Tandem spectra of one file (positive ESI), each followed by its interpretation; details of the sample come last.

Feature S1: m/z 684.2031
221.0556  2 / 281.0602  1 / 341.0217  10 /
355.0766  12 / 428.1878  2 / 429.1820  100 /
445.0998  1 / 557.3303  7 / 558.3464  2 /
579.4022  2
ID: Reads as siloxane background ion. This scan alone may not settle the call. Confidence 0.93. Eluted at 22.4 min.

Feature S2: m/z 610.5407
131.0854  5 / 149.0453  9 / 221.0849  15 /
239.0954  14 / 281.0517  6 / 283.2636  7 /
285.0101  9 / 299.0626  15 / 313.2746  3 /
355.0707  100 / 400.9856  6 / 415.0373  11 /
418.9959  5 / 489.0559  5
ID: Reads as siloxane background ion. Confidence 0.95. Eluted at 22.6 min.

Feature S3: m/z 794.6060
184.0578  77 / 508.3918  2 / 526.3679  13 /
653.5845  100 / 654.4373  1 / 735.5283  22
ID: Ion formula probably C46H85NO7P+. This scan alone may not settle the call. Eluted at 22.0 min.

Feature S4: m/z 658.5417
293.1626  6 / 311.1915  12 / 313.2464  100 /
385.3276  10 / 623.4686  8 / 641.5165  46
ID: Ion formula probably C41H72NO5+. This scan alone may not settle the call. Some main peaks are unassigned, so the spectrum may be mixed. Eluted at 22.0 min.

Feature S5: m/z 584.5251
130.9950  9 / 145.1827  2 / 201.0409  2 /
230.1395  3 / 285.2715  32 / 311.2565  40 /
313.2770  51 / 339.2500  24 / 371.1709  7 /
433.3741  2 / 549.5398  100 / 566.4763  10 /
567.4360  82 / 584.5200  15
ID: Ion formula probably C35H70NO5+. Some main peaks are unassigned, so the spectrum may be mixed. Eluted at 22.4 min.

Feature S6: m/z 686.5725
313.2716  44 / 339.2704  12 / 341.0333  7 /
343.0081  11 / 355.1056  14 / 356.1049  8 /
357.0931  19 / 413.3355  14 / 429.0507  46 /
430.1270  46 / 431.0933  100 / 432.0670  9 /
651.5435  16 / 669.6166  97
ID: Ion formula probably C43H76NO5+. Some main peaks are unassigned, so the spectrum may be mixed. Eluted at 22.9 min.

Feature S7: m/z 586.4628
131.0397  3 / 173.0918  48 / 187.0867  3 /
269.1540  100 (C18H21O2+) / 567.3357  4 / 568.6841  16 /
569.4922  18
ID: [M+NH4]+ of C40H56O2; best candidate, uncertain: Lutein, CC(C=CC=C(C)C=CC1=C(C)CC(O)CC1(C)C)=CC=CC=C(C)C=CC=C(C)C=CC1C(C)=CC(O)CC1(C)C. This scan alone may not settle the call. Confidence 0.52. Eluted at 22.5 min.
Chance of each structure for C40H56O2 [M+NH4]+: 0.52 Lutein, CC(C=CC=C(C)C=CC1=C(C)CC(O)CC1(C)C)=CC=CC=C(C)C=CC=C(C)C=CC1C(C)=CC(O)CC1(C)C | 0.03 Lactucaxanthin, CC(C=CC=C(C)C=CC1C(C)=CC(O)CC1(C)C)=CC=CC=C(C)C=CC=C(C)C=CC1C(C)=CC(O)CC1(C)C | 0.45 other

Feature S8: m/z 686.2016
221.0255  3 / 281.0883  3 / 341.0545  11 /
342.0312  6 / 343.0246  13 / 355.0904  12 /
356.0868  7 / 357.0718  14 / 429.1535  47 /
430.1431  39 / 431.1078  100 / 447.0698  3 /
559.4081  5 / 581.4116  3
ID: Reads as siloxane background ion. This scan alone may not settle the call. Confidence 0.93. Eluted at 22.0 min.

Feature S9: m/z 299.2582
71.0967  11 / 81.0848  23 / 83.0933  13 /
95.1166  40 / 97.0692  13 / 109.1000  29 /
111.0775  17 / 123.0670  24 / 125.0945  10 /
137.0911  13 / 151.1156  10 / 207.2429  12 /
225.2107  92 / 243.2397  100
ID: Ion formula probably C18H35O3+. This scan alone may not settle the call. Some main peaks are unassigned, so the spectrum may be mixed. Eluted at 22.9 min.

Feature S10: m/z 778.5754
91.0544  4 / 93.0701  5 (C7H9+) / 95.0856  4 (C7H11+) /
105.0702  4 / 107.0857  3 / 119.0858  6 (C9H11+) /
131.0860  3 / 133.1017  3 / 184.0739  80 (C5H15NO4P+) /
185.0776  17 / 186.0784  6 / 294.3163  14 (C20H40N+) /
387.2903  100 (C25H39O3+) / 392.2934  19 (C20H43NO4P+)
ID: Ion formula probably C45H81NO7P+. Another ion of the same compound would help confirm this. Confidence 0.87. Eluted at 22.7 min.

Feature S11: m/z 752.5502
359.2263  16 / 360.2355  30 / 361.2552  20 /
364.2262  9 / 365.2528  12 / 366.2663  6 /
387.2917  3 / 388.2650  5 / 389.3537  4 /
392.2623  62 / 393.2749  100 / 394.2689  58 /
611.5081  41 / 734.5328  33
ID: Composition C43H77NO7P+; not identified further. The selected precursor is its M+2 isotope peak. Eluted at 21.3 min.

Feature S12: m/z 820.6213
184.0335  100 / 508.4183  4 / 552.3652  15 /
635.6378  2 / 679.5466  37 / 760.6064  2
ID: Ion formula probably C48H87NO7P+. This scan alone may not settle the call. Some main peaks are unassigned, so the spectrum may be mixed. Eluted at 21.9 min.

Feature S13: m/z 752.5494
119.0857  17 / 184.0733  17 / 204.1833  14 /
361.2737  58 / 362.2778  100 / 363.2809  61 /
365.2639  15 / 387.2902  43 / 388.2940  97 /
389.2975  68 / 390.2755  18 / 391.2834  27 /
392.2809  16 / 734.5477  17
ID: Ion formula probably C43H77NO7P+. The selected precursor is its M+2 isotope peak. Confidence 0.63. Eluted at 20.7 min.

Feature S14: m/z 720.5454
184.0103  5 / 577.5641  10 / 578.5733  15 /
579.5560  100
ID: Ion formula probably C39H77NO8P+. The selected precursor is its M+2 isotope peak. Eluted at 21.4 min.

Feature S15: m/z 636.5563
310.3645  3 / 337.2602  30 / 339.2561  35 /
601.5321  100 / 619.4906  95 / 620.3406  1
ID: Composition C39H74NO5+; not identified further. Some main peaks are unassigned, so the spectrum may be mixed. Eluted at 22.7 min.

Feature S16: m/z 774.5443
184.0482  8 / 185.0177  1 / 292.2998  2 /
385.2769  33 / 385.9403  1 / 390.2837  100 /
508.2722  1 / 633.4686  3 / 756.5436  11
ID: Ion formula probably C45H77NO7P+. This scan alone may not settle the call. Eluted at 20.3 min.

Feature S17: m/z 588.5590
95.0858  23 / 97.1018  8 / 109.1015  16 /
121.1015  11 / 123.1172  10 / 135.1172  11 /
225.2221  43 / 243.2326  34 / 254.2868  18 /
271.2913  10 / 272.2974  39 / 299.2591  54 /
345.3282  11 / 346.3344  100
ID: Low-mass fragments fit 135.1172 C10H15+, 123.1172 C9H15+, 121.1015 C9H13+, 109.1015 C8H13+, 97.1018 C7H13+, 95.0858 C7H11+. Eluted at 23.0 min.

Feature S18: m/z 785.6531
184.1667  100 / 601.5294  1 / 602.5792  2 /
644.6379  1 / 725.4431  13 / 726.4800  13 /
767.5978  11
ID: Ion formula probably C45H90N2O6P+. Some main peaks are unassigned, so the spectrum may be mixed. Eluted at 22.4 min.

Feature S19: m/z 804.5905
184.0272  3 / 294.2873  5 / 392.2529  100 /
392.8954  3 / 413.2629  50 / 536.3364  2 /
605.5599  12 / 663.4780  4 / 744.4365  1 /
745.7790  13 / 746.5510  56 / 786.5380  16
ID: Composition C47H83NO7P+; not identified further. This scan alone may not settle the call. Eluted at 22.7 min.

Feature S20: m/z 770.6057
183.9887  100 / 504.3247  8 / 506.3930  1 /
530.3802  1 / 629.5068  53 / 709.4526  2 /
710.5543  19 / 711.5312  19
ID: Ion formula probably C44H85NO7P+. Eluted at 21.9 min.

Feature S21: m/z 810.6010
184.0031  45 / 184.9909  1 / 264.2553  4 /
384.3771  2 / 618.6280  5 / 626.6080  1 /
630.6039  100 (C38H80NO5+ (loss of C8H5O3P)) / 631.2615  2 / 632.6635  11 /
648.5911  38 (C41H78NO4+ (loss of C5H7O4P)) / 649.2188  1 / 750.5031  7 /
751.5800  4 / 792.7613  2
ID: Likely the lipid PC 38:4 (C46H84NO8P, [M+H]+). Confidence 0.71. Eluted at 21.4 min.

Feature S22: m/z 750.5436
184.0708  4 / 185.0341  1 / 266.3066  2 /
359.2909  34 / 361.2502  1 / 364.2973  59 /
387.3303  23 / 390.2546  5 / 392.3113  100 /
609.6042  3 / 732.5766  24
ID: Ion formula probably C43H77NO7P+. This scan alone may not settle the call. Eluted at 21.4 min.

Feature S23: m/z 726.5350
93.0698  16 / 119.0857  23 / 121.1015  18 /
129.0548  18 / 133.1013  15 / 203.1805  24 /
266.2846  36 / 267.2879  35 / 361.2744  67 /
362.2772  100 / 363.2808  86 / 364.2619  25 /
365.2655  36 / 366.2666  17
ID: Composition C41H75NO7P+; not identified further. The selected precursor is its M+2 isotope peak. Confidence 0.94. Eluted at 20.6 min.

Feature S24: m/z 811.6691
184.0019  100 (C3H7NO6P+) / 627.5665  4 / 628.5913  5 /
751.5095  22 / 752.5281  24 / 793.6224  20
ID: Tentatively the lipid SM 42:3;O2 (C47H91N2O6P, [M+H]+). This scan alone may not settle the call. Confidence 0.67. Eluted at 22.5 min.

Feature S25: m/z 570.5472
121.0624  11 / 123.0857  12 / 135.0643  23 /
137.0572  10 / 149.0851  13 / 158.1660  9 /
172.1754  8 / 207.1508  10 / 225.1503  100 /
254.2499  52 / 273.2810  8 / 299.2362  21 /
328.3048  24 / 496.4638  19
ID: Ion formula probably C35H72NO4+. This scan alone may not settle the call. Eluted at 22.9 min.

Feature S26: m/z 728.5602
294.2501  1 / 337.2425  28 / 339.2195  4 /
364.2065  20 / 365.2621  9 / 390.2403  14 (C19H37NO5P+) /
392.2321  100 / 587.5005  1 / 710.4890  19
ID: Ion formula probably C41H79NO7P+. Confidence 0.64. Eluted at 22.5 min.

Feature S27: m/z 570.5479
95.0858  24 (C7H11+) / 97.1017  7 (C7H13+) / 107.0858  3 (C8H11+) /
109.1015  15 (C8H13+) / 111.1174  7 (C8H15+) / 121.1015  12 (C9H13+) /
123.1172  8 (C9H15+) / 135.1172  12 (C10H15+) / 137.1329  4 (C10H17+) /
149.1329  6 (C11H17+) / 225.2220  18 (C15H29O+) / 254.2868  8 /
272.2974  19 / 570.5488  100 (precursor)
ID: Ion formula probably C35H72NO4+. This scan alone may not settle the call. Confidence 0.79. Eluted at 20.4 min.

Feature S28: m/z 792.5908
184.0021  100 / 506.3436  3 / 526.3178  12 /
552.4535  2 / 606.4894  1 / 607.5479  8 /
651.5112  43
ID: Ion formula probably C46H83NO7P+. This scan alone may not settle the call. Eluted at 20.4 min.

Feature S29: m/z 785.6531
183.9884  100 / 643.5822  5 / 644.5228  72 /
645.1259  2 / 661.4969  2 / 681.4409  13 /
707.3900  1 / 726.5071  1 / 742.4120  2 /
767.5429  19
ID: Ion formula probably C45H90N2O6P+. Eluted at 22.8 min.

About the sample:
Organism: Homo sapiens
Instrument: LTQ Orbitrap Velos
Material: cells
Strain: HEK293T-ACE2
Treatment: SARS-CoV-2 infection (USA-WA1/2020)
Project: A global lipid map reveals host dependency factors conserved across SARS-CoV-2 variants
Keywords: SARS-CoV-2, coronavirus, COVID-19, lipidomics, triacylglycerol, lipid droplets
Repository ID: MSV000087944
